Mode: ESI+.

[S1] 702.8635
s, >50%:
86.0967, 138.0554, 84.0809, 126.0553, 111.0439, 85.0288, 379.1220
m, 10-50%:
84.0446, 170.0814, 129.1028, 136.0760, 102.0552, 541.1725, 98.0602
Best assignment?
Small ions: 138.0554 C7H8NO2+, 126.0553 C6H8NO2+, 111.0439 C6H7O2+, 86.0967 C5H12N+, 84.0809 C5H10N+. Possible markers: 84.0809 (lysine or pipecolate immonium). Elutes at 40 s.

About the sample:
Source given for the study: Ocean Environmental Samples
Instrument: Q Exactive
Method: Q Exactive
Study: 220420 EcoHABMBARI0421 EnvMetabOrbi
Tags: Ocean
